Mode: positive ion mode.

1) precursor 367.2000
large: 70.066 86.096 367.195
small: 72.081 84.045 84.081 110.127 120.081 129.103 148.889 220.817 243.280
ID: By mass alone: 129.103 C6H13N2O+, 120.081 C8H10N+, 86.096 C5H12N+, 84.045 C4H6NO+, 70.066 C4H8N+. Often a marker: 120.081 (phenylalanine immonium), 86.096 (leucine or isoleucine immonium), 84.045 (glutamate or glutamine fragment); isomers are possible. Formula candidates: C22H27N2O3+ 0.14. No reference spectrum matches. RT = 137 s

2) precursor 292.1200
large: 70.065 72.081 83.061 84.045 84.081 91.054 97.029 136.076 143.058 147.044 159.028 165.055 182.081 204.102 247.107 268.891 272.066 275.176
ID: By mass alone: 136.076 C8H10NO+, 97.029 C5H5O2+, 84.045 C4H6NO+, 83.061 C4H7N2+, 72.081 C4H10N+. Often a marker: 136.076 (tyrosine immonium), 84.045 (glutamate or glutamine fragment); isomers are possible. No formula scored well. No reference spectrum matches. RT = 28 s

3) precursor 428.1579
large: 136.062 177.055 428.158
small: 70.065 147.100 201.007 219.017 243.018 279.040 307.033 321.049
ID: Best ion formula, uncertain: C20H27KN3O5+. Another ion of the same compound would help confirm this. RT = 34 s

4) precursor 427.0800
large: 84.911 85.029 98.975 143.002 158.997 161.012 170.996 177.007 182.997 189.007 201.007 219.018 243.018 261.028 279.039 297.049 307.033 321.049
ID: By mass alone: 85.029 C4H5O2+. No formula scored well. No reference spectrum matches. RT = 14 s

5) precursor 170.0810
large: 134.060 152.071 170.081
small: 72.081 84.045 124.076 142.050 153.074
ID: Neutral losses: H2O to 152.071, 2 H2O to 134.060. Fragments: 152.071 C8H10NO2+, 134.060 C8H8NO+. Likely pyridoxine, Cc1ncc(CO)c(CO)c1O (C8H11NO3, [M+H]+). Likely class: Pyridines and derivatives. RT = 23 s.
Possible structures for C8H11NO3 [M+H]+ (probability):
- pyridoxine, Cc1ncc(CO)c(CO)c1O, p=90%
- other, p=10%

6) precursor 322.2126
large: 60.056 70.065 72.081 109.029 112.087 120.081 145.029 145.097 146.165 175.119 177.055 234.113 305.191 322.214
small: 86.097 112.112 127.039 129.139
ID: C17H28N3O3+; most likely C17H27N3O3 as [M+H]+. No structure assigned. This scan alone may not settle the call. RT = 29 s.
Possible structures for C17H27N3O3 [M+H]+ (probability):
- COc1cc(C=CC(=O)NCCCCNCCCN)ccc1O, p=18%
- COc1cc(C=CC(=O)NCCCNCCCCN)ccc1O (in silico), p=13%
- COc1cc(C=CC(=O)N(CCCN)CCCCN)ccc1O, p=3%
- other, p=66%

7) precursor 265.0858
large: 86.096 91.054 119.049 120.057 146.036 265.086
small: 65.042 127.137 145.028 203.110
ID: By mass alone: 91.054 C7H7+, 86.096 C5H12N+. Often a marker: 91.054 (benzyl or tropylium), 86.096 (leucine or isoleucine immonium); isomers are possible. Formula candidates: C12H14ClN4O+ 0.11. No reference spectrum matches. RT = 159 s

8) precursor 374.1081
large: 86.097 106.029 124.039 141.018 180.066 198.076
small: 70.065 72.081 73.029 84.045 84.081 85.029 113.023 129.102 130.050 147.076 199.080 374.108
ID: Neutral losses: C6H8O6 to 198.076. Main product ions: 198.076 C9H12NO4+, 180.066 C9H10NO3+, 141.018 C6H5O4+, 124.039 C6H6NO2+, 106.029 C6H4NO+, 86.097 C5H12N+. C15H20NO10+; most likely C15H19NO10 as [M+H]+. No structure assigned. Likely class: Organooxygen compounds. RT = 25 s.
Possible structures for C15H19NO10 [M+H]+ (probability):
- O=C(OCC(O)COC1OC(C(=O)O)C(O)C(O)C1O)c1cccnc1 (in silico), p=8%
- O=C(OCC(CO)OC1OC(C(=O)O)C(O)C(O)C1O)c1cccnc1 (in silico), p=4%
- other, p=88%

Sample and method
Source: Mus musculus
Mass spectrometer: Q Exactive
Study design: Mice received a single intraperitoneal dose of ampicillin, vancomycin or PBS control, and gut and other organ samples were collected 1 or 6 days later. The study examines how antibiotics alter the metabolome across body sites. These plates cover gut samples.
Run details: extract: methanol-water (1:1); method: reverse phase C18, positive ESI, Q Exactive; material: stomach
Project: ABX 3D Mouse Plates 1-16
Tags: 3DMouse
Accession: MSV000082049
